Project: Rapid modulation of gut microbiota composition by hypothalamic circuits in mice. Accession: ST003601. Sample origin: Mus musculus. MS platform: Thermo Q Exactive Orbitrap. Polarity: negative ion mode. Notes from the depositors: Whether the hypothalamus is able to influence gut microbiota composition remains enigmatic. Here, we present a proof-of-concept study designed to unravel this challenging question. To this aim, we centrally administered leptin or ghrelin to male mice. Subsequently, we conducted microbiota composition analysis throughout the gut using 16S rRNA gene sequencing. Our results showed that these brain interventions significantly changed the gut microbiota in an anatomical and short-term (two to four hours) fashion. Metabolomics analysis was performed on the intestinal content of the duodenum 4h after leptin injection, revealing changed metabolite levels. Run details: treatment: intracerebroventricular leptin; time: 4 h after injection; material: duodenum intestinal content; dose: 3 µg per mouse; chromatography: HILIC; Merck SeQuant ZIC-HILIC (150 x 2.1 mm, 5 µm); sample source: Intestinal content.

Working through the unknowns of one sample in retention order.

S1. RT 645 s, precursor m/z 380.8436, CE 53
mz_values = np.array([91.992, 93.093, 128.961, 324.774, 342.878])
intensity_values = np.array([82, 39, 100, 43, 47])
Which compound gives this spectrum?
Likely inorganic or metal-containing ion. (p = 0.65)

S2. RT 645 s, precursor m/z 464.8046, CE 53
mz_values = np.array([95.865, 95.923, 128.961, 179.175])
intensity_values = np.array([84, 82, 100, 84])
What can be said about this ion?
Likely inorganic or metal-containing ion. (p = 0.65)

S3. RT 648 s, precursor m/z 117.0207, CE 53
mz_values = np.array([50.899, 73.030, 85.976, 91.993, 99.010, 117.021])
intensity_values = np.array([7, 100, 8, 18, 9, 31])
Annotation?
Composition C5HN4-; not identified further. Another ion of the same compound would help confirm this.

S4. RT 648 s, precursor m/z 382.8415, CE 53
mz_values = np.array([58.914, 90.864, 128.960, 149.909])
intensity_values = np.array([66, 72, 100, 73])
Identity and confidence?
Likely inorganic or metal-containing ion. (p = 0.65)

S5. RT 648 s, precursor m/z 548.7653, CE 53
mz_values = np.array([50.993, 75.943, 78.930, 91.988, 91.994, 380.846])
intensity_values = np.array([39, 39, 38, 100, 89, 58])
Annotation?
Likely inorganic or metal-containing ion. (p = 0.65)

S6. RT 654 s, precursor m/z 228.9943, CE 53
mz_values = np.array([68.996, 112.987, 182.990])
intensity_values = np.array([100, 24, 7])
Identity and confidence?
Best ion formula, uncertain: C4H3F6O4-. (p = 0.84).
Peak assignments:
68.996 CF3-
182.990 C3HF6O2-

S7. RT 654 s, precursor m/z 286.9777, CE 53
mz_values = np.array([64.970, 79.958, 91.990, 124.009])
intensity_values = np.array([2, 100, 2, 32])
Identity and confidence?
Likely inorganic or metal-containing ion. A better scan would help confirm this. (p = 0.78)

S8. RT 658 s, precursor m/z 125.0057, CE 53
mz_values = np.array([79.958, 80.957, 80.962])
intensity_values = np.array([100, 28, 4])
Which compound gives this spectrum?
Likely inorganic or metal-containing ion. (p = 0.80) The spectrum may be mixed.

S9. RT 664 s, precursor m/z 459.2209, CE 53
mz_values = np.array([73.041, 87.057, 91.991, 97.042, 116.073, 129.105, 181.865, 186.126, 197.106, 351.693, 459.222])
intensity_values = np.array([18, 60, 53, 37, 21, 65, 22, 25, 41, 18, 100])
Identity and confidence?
Best ion formula, uncertain: C18H31N6O8-. (p = 0.66).
Peak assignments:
73.041 C2H5N2O-
87.057 C3H7N2O-
97.042 C4H5N2O-
197.106 C10H15NO3-•
459.222 precursor

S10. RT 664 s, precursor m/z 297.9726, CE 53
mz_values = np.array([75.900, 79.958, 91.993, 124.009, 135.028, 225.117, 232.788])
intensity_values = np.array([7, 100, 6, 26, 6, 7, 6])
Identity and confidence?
Formula candidates: C7H9ClN3O4S2-, score 0.25.

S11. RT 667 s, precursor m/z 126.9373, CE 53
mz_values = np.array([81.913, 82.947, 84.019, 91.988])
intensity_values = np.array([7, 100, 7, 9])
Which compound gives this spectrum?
Likely inorganic or metal-containing ion. (p = 0.65)

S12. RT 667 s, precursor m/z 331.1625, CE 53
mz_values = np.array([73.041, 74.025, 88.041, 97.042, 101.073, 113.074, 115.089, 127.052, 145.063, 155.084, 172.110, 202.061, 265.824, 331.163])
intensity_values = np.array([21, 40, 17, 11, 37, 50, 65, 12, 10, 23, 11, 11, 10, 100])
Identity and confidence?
Ion C13H23N4O6-, likely [M-H]- of C13H24N4O6; structure open.

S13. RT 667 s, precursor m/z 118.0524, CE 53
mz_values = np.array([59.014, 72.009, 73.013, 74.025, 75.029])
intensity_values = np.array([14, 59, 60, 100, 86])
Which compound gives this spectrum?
By mass alone: 74.025 C2H4NO2-, 72.009 C2H2NO2-, 59.014 C2H3O2-. Commonly read as 74.025 (glycinate), though other structures fit.

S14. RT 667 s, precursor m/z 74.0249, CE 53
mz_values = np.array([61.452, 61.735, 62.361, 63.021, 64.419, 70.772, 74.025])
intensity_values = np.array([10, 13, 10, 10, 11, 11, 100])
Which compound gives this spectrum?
Composition C2H4NO2-; not identified further. Possibly formed in the source.

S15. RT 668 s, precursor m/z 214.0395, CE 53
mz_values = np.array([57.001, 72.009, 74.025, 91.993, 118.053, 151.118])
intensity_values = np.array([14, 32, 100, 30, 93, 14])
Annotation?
By mass alone: 74.025 C2H4NO2-, 72.009 C2H2NO2-. Commonly read as 74.025 (glycinate), though other structures fit.
